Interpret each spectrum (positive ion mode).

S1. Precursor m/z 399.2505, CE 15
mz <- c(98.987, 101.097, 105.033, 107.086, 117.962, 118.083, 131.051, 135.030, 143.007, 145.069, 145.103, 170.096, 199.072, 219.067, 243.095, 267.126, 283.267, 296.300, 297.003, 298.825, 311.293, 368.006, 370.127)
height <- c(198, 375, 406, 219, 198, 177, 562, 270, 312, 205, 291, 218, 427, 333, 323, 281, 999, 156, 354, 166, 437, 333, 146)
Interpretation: Tentative composition C18H40O7P+. Some main peaks are unassigned, so the spectrum may be mixed. Retention 716 s.

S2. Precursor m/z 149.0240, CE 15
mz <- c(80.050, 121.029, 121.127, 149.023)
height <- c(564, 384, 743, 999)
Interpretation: Tentative composition C8H5O3+. This scan alone may not settle the call. Retention 718 s.

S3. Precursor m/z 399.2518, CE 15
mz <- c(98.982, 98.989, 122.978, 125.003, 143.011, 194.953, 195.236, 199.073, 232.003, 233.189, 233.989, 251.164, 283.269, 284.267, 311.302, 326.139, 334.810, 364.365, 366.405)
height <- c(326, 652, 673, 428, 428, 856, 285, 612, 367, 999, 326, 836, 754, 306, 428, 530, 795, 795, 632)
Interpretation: Tentative composition C18H40O7P+. This scan alone may not settle the call. Some main peaks are unassigned, so the spectrum may be mixed. Retention 715 s.

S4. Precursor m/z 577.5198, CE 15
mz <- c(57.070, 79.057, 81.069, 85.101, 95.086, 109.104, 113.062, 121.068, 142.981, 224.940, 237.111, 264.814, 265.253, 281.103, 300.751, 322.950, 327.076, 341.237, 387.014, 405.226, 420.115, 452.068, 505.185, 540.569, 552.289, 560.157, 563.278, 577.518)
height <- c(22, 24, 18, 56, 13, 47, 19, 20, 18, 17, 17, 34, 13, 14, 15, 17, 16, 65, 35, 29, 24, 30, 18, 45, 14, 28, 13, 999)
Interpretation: Tentative composition C37H69O4+. This scan alone may not settle the call. Retention 718 s.

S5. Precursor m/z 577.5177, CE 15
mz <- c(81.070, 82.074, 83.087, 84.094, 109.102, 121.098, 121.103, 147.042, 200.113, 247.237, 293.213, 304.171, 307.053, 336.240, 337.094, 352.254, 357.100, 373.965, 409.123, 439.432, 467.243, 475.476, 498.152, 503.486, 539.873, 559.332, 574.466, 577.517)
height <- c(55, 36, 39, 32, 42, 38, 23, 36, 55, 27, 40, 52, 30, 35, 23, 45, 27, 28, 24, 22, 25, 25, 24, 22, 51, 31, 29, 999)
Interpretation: Tentative composition C37H69O4+. This scan alone may not settle the call. Retention 716 s.

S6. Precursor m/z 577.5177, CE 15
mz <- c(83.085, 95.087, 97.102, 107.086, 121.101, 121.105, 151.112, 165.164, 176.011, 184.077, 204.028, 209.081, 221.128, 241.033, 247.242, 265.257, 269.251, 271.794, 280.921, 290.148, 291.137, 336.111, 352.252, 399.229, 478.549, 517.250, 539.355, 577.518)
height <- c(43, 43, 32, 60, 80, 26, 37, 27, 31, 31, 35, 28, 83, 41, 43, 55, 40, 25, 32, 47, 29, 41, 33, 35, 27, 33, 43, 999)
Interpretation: Not annotated. Retention 717 s.

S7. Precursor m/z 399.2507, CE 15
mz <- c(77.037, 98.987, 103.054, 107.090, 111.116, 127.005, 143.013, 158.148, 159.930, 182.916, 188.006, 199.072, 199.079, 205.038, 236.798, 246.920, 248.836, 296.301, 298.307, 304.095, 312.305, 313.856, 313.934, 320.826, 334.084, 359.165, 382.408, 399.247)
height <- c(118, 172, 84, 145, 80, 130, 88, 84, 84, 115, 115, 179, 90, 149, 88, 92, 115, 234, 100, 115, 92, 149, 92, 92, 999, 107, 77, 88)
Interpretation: Tentative composition C18H40O7P+. This scan alone may not settle the call. Some main peaks are unassigned, so the spectrum may be mixed. Retention 718 s.

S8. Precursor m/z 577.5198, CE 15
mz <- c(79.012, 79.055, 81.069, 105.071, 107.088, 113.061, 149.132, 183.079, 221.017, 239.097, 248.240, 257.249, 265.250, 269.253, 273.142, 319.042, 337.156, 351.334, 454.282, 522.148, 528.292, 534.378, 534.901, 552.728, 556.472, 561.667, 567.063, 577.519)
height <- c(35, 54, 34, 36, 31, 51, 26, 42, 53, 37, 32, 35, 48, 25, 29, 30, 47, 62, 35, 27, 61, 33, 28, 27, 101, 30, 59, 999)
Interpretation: Tentative composition C37H69O4+. This scan alone may not settle the call. Retention 718 s.

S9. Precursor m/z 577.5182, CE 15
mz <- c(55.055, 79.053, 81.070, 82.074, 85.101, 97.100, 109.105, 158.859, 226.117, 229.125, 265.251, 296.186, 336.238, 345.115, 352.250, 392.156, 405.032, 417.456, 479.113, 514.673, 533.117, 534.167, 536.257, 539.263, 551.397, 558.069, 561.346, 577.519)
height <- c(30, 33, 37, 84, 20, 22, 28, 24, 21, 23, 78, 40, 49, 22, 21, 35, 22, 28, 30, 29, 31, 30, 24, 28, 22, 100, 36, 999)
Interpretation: Tentative composition C37H69O4+. This scan alone may not settle the call. Retention 715 s.

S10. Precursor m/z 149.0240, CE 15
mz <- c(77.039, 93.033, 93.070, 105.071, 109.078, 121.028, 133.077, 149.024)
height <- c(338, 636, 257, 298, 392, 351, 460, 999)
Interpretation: Tentative composition C8H5O3+. Retention 719 s.

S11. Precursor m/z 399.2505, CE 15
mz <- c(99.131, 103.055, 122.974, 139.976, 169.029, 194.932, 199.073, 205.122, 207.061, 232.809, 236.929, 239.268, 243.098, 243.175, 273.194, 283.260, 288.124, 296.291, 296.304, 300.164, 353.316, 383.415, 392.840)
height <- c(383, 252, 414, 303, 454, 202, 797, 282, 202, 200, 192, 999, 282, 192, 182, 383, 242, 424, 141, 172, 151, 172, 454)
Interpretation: Tentative composition C18H40O7P+. Some main peaks are unassigned, so the spectrum may be mixed. Retention 717 s.

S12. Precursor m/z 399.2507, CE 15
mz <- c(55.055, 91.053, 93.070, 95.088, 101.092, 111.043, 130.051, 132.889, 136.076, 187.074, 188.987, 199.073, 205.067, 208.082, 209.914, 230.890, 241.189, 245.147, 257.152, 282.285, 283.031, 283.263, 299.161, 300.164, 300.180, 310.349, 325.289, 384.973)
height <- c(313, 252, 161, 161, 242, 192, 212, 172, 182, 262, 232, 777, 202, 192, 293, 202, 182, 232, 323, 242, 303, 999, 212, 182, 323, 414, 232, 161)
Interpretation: Tentative composition C18H40O7P+. Some main peaks are unassigned, so the spectrum may be mixed. Retention 719 s.

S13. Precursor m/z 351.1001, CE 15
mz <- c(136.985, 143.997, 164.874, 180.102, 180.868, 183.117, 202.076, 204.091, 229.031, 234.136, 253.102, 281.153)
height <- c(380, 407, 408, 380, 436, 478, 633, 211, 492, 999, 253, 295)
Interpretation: Candidate ion formulas, none certain: C16H19N2O5S+, score 0.21. Retention 719 s.

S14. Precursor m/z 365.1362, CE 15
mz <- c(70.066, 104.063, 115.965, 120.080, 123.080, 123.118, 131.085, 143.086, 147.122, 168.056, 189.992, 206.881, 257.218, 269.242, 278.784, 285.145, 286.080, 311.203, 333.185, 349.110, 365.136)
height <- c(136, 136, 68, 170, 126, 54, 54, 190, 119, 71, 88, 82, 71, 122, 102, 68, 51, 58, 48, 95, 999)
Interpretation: No confident match or formula. Retention 714 s.

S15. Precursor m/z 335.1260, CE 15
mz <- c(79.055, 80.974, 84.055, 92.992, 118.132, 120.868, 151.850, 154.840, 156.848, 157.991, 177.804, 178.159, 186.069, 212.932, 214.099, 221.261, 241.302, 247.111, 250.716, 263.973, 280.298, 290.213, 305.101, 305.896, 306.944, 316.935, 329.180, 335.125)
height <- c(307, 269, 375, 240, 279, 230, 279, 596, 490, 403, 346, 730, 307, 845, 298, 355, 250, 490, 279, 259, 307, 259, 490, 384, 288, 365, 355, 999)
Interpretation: Not annotated. Retention 719 s.

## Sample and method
Mass spectrometer: Waters SYNAPT G2-S
